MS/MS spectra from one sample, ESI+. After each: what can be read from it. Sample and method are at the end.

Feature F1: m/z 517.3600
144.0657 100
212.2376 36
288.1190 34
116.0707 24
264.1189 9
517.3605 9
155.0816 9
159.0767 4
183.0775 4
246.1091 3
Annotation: By mass alone: 155.0816 C7H11N2O2+, 144.0657 C6H10NO3+, 116.0707 C5H10NO2+. No formula scored well. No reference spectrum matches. Elutes at 8.7 min.

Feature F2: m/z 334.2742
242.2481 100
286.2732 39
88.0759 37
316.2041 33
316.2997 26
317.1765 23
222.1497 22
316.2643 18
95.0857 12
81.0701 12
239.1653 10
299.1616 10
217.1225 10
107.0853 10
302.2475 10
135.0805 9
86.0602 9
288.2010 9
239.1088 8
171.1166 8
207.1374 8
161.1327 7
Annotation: By mass alone: 135.0805 C9H11O+, 107.0853 C8H11+, 95.0857 C7H11+, 88.0759 C4H10NO+, 81.0701 C6H9+. No formula scored well. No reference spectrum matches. Elutes at 8.7 min.

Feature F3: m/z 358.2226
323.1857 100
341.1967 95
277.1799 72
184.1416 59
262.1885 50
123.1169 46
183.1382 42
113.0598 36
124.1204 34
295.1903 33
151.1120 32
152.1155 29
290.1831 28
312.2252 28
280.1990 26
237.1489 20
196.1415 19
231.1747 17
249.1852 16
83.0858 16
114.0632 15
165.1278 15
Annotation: By mass alone: 165.1278 C11H17O+, 151.1120 C10H15O+, 123.1169 C9H15+, 113.0598 C6H9O2+, 83.0858 C6H11+. No formula scored well. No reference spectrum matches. Elutes at 8.7 min.

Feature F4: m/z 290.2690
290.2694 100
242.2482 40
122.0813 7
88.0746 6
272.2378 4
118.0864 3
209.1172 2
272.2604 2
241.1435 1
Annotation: By mass alone: 122.0813 C4H12NO3+, 118.0864 C5H12NO2+. No formula scored well. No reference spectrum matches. Elutes at 8.8 min.

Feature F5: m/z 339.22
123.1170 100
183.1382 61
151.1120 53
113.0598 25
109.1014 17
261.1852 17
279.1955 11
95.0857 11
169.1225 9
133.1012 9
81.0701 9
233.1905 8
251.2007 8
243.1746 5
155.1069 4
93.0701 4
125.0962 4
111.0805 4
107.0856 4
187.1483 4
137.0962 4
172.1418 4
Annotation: By mass alone: 151.1120 C10H15O+, 123.1170 C9H15+, 113.0598 C6H9O2+, 109.1014 C8H13+, 95.0857 C7H11+. No formula scored well. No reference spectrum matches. Elutes at 8.8 min.

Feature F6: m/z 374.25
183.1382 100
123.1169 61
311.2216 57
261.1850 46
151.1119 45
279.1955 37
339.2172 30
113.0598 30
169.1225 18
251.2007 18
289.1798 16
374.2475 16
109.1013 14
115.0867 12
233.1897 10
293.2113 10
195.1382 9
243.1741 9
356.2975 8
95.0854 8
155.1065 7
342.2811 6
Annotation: By mass alone: 169.1225 C10H17O2+, 151.1119 C10H15O+, 123.1169 C9H15+, 113.0598 C6H9O2+, 109.1013 C8H13+. No formula scored well. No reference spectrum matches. Elutes at 8.8 min.

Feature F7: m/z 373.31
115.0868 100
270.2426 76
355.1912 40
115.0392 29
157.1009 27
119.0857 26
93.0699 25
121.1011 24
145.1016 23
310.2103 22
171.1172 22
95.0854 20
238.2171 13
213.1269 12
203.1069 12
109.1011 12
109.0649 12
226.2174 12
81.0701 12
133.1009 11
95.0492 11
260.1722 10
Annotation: By mass alone: 157.1009 C12H13+, 119.0857 C9H11+, 115.0868 C5H11N2O+, 115.0392 C5H7O3+, 93.0699 C7H9+. No formula scored well. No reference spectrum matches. Elutes at 8.9 min.

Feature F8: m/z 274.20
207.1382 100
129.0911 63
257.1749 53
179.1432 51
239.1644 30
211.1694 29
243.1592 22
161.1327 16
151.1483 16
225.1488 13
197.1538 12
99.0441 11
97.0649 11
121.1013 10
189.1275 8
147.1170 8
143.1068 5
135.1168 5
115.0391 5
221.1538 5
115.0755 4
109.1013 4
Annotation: By mass alone: 151.1483 C11H19+, 143.1068 C8H15O2+, 129.0911 C7H13O2+, 99.0441 C5H7O2+, 97.0649 C6H9O+. No formula scored well. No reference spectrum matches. Elutes at 8.9 min.

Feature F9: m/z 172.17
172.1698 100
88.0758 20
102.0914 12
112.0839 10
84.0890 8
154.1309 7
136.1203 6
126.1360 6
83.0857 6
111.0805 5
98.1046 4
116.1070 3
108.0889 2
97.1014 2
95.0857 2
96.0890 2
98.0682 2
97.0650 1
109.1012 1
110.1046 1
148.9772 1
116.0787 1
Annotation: By mass alone: 116.1070 C6H14NO+, 102.0914 C5H12NO+, 97.1014 C7H13+, 88.0758 C4H10NO+, 83.0857 C6H11+. No formula scored well. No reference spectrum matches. Elutes at 9.0 min.

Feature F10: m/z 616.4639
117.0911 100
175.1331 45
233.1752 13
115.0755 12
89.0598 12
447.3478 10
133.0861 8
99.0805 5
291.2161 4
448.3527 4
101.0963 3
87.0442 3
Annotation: By mass alone: 133.0861 C6H13O3+, 117.0911 C6H13O2+, 115.0755 C6H11O2+, 99.0805 C6H11O+, 89.0598 C4H9O2+. No formula scored well. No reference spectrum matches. Elutes at 9.1 min.

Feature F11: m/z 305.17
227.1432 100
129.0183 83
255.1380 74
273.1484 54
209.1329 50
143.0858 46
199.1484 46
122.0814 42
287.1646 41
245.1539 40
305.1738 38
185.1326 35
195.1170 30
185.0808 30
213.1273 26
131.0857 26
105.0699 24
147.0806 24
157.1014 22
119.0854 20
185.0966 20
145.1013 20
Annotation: By mass alone: 143.0858 C11H11+, 131.0857 C10H11+, 129.0183 C5H5O4+, 122.0814 C4H12NO3+, 105.0699 C8H9+. No formula scored well. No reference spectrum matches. Elutes at 9.2 min.

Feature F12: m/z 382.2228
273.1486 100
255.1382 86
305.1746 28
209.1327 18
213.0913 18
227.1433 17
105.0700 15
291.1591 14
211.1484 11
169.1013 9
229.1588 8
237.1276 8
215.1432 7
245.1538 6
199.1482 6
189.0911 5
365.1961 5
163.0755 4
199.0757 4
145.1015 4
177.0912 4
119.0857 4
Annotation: By mass alone: 169.1013 C13H13+, 105.0700 C8H9+. No formula scored well. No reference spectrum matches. Elutes at 9.2 min.

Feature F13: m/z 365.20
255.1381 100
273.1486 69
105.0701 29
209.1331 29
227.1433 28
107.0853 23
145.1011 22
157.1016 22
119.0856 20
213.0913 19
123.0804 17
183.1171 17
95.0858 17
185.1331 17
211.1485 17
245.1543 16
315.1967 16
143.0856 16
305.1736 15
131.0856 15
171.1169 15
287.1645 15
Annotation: By mass alone: 157.1016 C12H13+, 145.1011 C11H13+, 119.0856 C9H11+, 107.0853 C8H11+, 105.0701 C8H9+. No formula scored well. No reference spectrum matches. Elutes at 9.2 min.

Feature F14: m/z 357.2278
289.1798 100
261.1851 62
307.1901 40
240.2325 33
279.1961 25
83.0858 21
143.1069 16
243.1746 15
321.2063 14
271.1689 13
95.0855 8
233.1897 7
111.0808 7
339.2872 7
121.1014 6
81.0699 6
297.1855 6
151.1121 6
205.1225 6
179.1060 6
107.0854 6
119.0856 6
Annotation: By mass alone: 143.1069 C8H15O2+, 121.1014 C9H13+, 111.0808 C7H11O+, 95.0855 C7H11+, 83.0858 C6H11+. No formula scored well. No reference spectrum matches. Elutes at 9.2 min.

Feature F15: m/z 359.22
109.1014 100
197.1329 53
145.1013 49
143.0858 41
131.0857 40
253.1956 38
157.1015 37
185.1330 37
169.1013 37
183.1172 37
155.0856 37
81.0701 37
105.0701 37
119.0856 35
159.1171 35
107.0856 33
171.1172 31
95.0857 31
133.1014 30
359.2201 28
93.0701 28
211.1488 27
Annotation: By mass alone: 157.1015 C12H13+, 145.1013 C11H13+, 143.0858 C11H11+, 131.0857 C10H11+, 109.1014 C8H13+. No formula scored well. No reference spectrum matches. Elutes at 9.3 min.

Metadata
Source given for the study: environmental samples
MS platform: Q Exactive
Preparation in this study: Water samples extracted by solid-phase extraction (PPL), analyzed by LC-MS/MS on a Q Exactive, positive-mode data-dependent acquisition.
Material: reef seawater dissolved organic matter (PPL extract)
Setting: coral reef, Moorea
Extract: solid-phase extraction (PPL)
Project: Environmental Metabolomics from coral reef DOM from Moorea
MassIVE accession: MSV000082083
